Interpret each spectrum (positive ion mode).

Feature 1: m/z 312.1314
113.0973:1 135.0627:2 136.0630:2 162.0785:33[C7H8N5+] 163.0792:8 180.0878:100[C7H10N5O+] 181.0900:13 200.9497:1 218.0863:1 228.9797:1
-> [M+H]+ of C12H17N5O5, probably N2,N2-Dimethylguanosine, CN(C)c1nc2c(ncn2C2OC(CO)C(O)C2O)c(=O)[nH]1. Likely class: Purine nucleosides. Estimated probability 0.84. RT = 7.8 min.
Structure candidates for C12H17N5O5 [M+H]+, most likely first: N2,N2-Dimethylguanosine, CN(C)c1nc2c(ncn2C2OC(CO)C(O)C2O)c(=O)[nH]1 0.84 | other 0.16

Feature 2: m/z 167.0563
104.0613:7 119.1327:7 124.9905:7 133.0143:64[C4H5O5+] 134.0165:14 135.0099:10 151.0233:100[C4H7O6+] 152.0226:13 153.0230:16 167.0558:19[C5H11O6+ precursor]
-> Likely formula C5H10O6 ([M+H]+, ion C5H11O6+). This scan alone may not settle the call. Estimated probability 0.73. RT = 7.8 min

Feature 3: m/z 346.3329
118.0893:20 121.1001:13[C9H13+] 122.0823:10[C4H12NO3+] 265.1028:6 291.1936:8 298.3094:100[C19H40NO+] 298.3716:6 299.3133:35 328.3299:10 346.3323:70[C20H44NO3+ precursor]
-> Ion formula C20H44NO3+; adduct and structure open. This scan alone may not settle the call. Estimated probability 0.98. RT = 10.1 min.
Structure candidates for C20H44NO3 [M]+, most likely first: CCCCCCCCCCCCCCCC[N+](O)(CCO)CCO (in silico) 0.16 | other 0.84

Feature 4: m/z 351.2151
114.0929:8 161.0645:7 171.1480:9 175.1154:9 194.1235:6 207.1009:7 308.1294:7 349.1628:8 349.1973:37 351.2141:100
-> Tentative composition C18H32NaO5+. The call may need more than this one scan. RT = 9.5 min

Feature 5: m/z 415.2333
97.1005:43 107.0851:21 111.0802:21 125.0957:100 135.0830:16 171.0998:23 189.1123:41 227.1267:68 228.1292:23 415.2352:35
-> Fragments with one fitting formula: 97.1005 C7H13+. RT = 9.8 min

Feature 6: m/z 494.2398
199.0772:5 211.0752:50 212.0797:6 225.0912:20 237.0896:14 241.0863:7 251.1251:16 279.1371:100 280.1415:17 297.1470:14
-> Likely formula C25H32O9 ([M+NH4]+, ion C25H36NO9+). RT = 8.5 min

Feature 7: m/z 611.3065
211.0931:15[C9H16NaO4+] 213.1098:6 291.1993:6 423.1988:31 424.2079:7 433.2298:5 437.2138:20 608.3514:6 609.3244:19 611.3020:100[C29H48NaO12+ precursor]
-> Tentative composition C29H48NaO12+. RT = 10.3 min

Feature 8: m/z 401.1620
167.0695:30[C9H11O3+] 217.0862:34[C13H13O3+] 307.0953:24[C19H15O4+] 315.0846:100[C17H15O6+] 330.1092:49 343.1165:26[C19H19O6+] 351.1234:25[C21H19O5+] 353.1004:34[C20H17O6+] 368.1256:28 383.1485:47[C22H23O6+]
-> Tentative composition C22H25O7+. This scan alone may not settle the call. Estimated probability 0.81. RT = 9.4 min

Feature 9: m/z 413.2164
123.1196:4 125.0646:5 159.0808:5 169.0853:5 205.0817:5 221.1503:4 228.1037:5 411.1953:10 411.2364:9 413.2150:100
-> Tentative composition C19H34NaO8+. This ion alone may not settle the call. RT = 9.5 min

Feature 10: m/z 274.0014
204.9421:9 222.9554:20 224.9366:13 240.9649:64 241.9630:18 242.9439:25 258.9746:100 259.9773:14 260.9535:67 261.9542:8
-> Likely inorganic or metal-containing ion. Estimated probability 0.80. RT = 7.8 min

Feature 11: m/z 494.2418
211.0756:56[C14H11O2+] 223.0743:34[C15H11O2+] 237.0917:88[C16H13O2+] 251.1116:25[C10H19O7+] 267.1599:54[C15H23O4+] 277.1243:34 279.1375:92 295.1337:41 297.1472:100[C19H21O3+] 298.1540:27
-> Likely formula C25H32O9 ([M+NH4]+, ion C25H36NO9+). This scan alone may not settle the call. Estimated probability 0.84. RT = 9.0 min

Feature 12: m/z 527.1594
166.9823:3[C3H3O8+] 185.0723:3 191.0307:4 203.0515:4[C6H12NaO6+] 205.0192:3[C3H9O10+] 223.9540:3 273.0254:3[C10H9O9+] 365.1038:15[C12H22NaO11+] 467.1431:8[C18H27O14+] 527.1589:100[C18H32NaO16+ precursor]
-> Tentative composition C18H32NaO16+. Estimated probability 0.69. RT = 1.3 min

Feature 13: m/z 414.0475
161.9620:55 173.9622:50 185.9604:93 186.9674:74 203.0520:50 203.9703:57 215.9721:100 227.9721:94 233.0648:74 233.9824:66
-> Likely inorganic or metal-containing ion. Estimated probability 0.80. RT = 1.2 min

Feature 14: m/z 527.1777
140.0469:10 153.0564:8[C8H9O3+] 154.0659:6 181.0493:100[C9H9O4+] 182.0518:10 185.0793:18[C9H13O4+] 199.0580:8[C9H11O5+] 267.1539:19 525.2164:3 525.2999:5
-> Tentatively COc1cc(C(=O)OCC2OC(Oc3cc(OC)c(OC)c(OC)c3)C(O)C(O)C2O)cc(OC)c1O or a related isomer (C24H30O13, [M+H]+). Likely class: Tannins. Estimated probability 0.52. RT = 9.0 min.
Structure candidates for C24H30O13 [M+H]+, most likely first: COc1cc(OC)c(OC2OC(COC(=O)c3cc(OC)c(O)c(OC)c3)C(O)C(O)C2O)c(OC)c1 (in silico) 0.06 | COc1cc(C(=O)OCC2OC(Oc3cc(OC)c(OC)c(OC)c3)C(O)C(O)C2O)cc(OC)c1O 0.04 | other 0.90

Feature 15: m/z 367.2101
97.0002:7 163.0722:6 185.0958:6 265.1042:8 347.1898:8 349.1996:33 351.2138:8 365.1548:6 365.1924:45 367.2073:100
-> Neutral losses: H2O to 349.1996. RT = 9.3 min

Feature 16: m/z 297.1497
126.0739:10 145.0630:11[C10H9O+] 149.0600:11[C9H9O2+] 155.0838:11[C12H11+] 199.0755:10[C13H11O2+] 211.0757:100[C14H11O2+] 225.0883:13[C15H13O2+] 237.0844:18 238.0973:13 241.0882:19[C15H13O3+]
-> Tentative composition C19H21O3+. Estimated probability 0.82. RT = 8.5 min

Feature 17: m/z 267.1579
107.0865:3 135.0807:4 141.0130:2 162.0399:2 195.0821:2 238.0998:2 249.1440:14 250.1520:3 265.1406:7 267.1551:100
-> Fragments with one fitting formula: 107.0865 C8H11+. Formula candidates: C10H23N2O6+ (score 0.22, explains 57%). RT = 9.0 min

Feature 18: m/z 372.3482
107.0515:8 122.0822:12[C4H12NO3+] 167.1098:8 192.1341:10 193.1349:8 285.1942:8 324.3264:100[C21H42NO+] 325.3323:37 354.3374:20[C22H44NO2+] 372.3489:79[C22H46NO3+ precursor]
-> Tentative composition C22H46NO3+. Estimated probability 0.83. RT = 10.2 min.
Structure candidates for C22H45NO3 [M+H]+, most likely first: N,N-bis(2-hydroxyethyl)octadec-9-en-1-amine oxide, CCCCCCCCC=CCCCCCCCC[N+]([O-])(CCO)CCO 0.12 | other 0.88

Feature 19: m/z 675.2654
133.0644:3 137.0601:12[C8H9O2+] 151.0387:100[C8H7O3+] 152.0404:10 163.0734:4 169.0494:15[C8H9O4+] 267.1590:3 295.0799:13[C14H15O7+] 313.0915:11[C14H17O8+] 617.2620:4[C32H41O12+]
-> Tentatively COc1cc(CC(CO)C(CO)Cc2ccc(OC3OC(COC(=O)c4ccc(O)c(OC)c4)C(O)C(O)C3O)c(OC)c2)ccc1O or a related isomer (C34H42O14, [M+H]+). Likely class: Lignan glycosides. Estimated probability 0.52. RT = 9.1 min.
Structure candidates for C34H42O14 [M+H]+, most likely first: COc1cc(CC(CO)C(CO)Cc2ccc(OC3OC(COC(=O)c4ccc(O)c(OC)c4)C(O)C(O)C3O)c(OC)c2)ccc1O 0.41 | other 0.59

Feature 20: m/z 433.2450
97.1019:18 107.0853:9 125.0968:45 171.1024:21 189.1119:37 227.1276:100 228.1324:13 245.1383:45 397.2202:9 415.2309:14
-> Likely magnesium adduct ion: MgC18H39N3O5S+. Estimated probability 0.54. RT = 9.8 min

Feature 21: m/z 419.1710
159.0816:22[C11H11O+] 167.0714:29[C9H11O3+] 217.0857:21[C13H13O3+] 247.0921:29 315.0887:82[C17H15O6+] 330.1088:100 331.1084:25 337.1133:25 343.1146:43[C19H19O6+] 383.1470:36[C22H23O6+]
-> Tentatively syringaresinol, COc1cc(C2OCC3C(c4cc(OC)c(O)c(OC)c4)OCC23)cc(OC)c1O (C22H26O8, [M+H]+). Likely class: Furanoid lignans. Estimated probability 0.57. RT = 8.8 min.
Structure candidates for C22H26O8 [M+H]+, most likely first: syringaresinol, COc1cc(C2OCC3C(c4cc(OC)c(O)c(OC)c4)OCC23)cc(OC)c1O 0.57 | COc1cc(C2c3cc(OC)c(O)c(OC)c3C(O)C3(C)OC23C)cc(OC)c1O 0.03 | other 0.40

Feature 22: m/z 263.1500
97.1006:48[C7H13+] 107.0874:45[C8H11+] 125.0965:100[C8H13O+] 126.0980:14 135.0786:16[C9H11O+] 171.0996:11[C9H15O3+] 189.1100:32[C9H17O4+] 227.1273:32[C12H19O4+] 228.1264:12 245.1383:16[C12H21O5+]
-> A weak lead: MG 9:1;O2, C12H22O6, [M+H]+. This scan alone may not settle the call. Estimated probability 0.68. RT = 8.9 min

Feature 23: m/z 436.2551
125.0958:24[C8H13O+] 157.0852:24[C8H13O3+] 175.0947:23[C8H15O4+] 189.1115:30[C9H17O4+] 213.1128:69[C11H17O4+] 227.1276:100[C12H19O4+] 231.1233:45[C11H19O5+] 245.1376:57[C12H21O5+] 383.2031:24[C20H31O7+] 401.2150:42[C20H33O8+]
-> Tentative composition C20H38NO9+. RT = 9.6 min

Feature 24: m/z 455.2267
131.0858:3[C10H11+] 171.1013:3[C9H15O3+] 189.1143:6[C9H17O4+] 211.0921:21[C9H16NaO4+] 245.1387:11 267.1203:23 268.1225:2 453.2065:2 453.2506:3 455.2245:100[C21H36NaO9+ precursor]
-> Tentative composition C21H36NaO9+. RT = 9.7 min

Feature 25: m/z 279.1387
115.0558:15[C9H7+] 132.0605:13 167.0857:14[C13H11+] 168.0545:15 177.0586:15 199.0743:16[C13H11O2+] 211.0771:100[C14H11O2+] 225.0932:67[C15H13O2+] 237.0929:54[C16H13O2+] 279.1380:50[C19H19O2+ precursor]
-> Likely formula C19H18O2 ([M+H]+, ion C19H19O2+). Estimated probability 0.84. RT = 8.5 min.
Structure candidates, most likely first: Oc1ccc2cc1Oc1ccc(cc1)CCC=CC=CC2 as [M+H]+ 0.30 | Oc1ccc2cc1Oc1ccc(cc1)CCC=CC(O)CC2 as [M+H-H2O]+ 0.05 | other 0.65

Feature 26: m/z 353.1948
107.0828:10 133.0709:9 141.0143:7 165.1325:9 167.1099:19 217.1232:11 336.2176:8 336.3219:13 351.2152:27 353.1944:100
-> Ion formula C17H30NaO6+; adduct and structure open. This ion alone may not settle the call. RT = 10.2 min

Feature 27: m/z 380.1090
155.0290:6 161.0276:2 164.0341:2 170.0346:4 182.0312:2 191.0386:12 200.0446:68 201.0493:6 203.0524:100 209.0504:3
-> Neutral losses: C6H12O6 to 200.0446. Formula candidates: C13H22N3O8S+ (score 0.09, explains 100%). RT = 1.2 min

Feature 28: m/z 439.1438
165.0121:1 185.0399:1 237.0650:1 272.0618:1 277.0896:31[C9H18NaO8+] 278.0902:3 282.0696:1 309.0775:1 373.1495:1 439.1435:100[C15H28NaO13+ precursor]
-> Likely formula C15H28O13 ([M+Na]+, ion C15H28NaO13+). Likely class: Glycerolipids. This scan alone may not settle the call. Estimated probability 0.91. RT = 1.3 min.
Structure candidates for C15H28O13 [M+Na]+, most likely first: OCC(O)COC1OC(CO)C(OC2OC(CO)C(O)C(O)C2O)C(O)C1O 0.07 | OCC(O)COC1OC(COC2OC(CO)C(O)C(O)C2O)C(O)C(O)C1O 0.04 | 2-(D-glucopyranosyloxy)-3-hydroxypropyl D-galactopyranoside, OCC(COC1OC(CO)C(O)C(O)C1O)OC1OC(CO)C(O)C(O)C1O 0.03 | OCC1OC(OCC(O)COC2OC(CO)C(O)C(O)C2O)C(O)C(O)C1O 0.03 | other 0.83

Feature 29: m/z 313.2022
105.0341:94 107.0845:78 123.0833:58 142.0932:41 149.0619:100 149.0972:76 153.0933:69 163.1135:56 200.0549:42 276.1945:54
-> Tentative composition C17H29O5+. RT = 10.2 min

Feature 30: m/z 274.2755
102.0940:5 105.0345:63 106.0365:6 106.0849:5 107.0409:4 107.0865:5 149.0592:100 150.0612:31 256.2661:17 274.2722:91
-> Ion formula C16H36NO2+; adduct and structure open. This scan alone may not settle the call. RT = 9.3 min

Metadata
Source given for the study: Colostethus panamansis
Mass spectrometer: maXis
Medium: R2A broth
Setting: dorsal skin
Extract: ethyl acetate
Dataset: 3D molecular cartography of the Panamanian rocket frog Colostethus panamansis (Dendrobatidae)
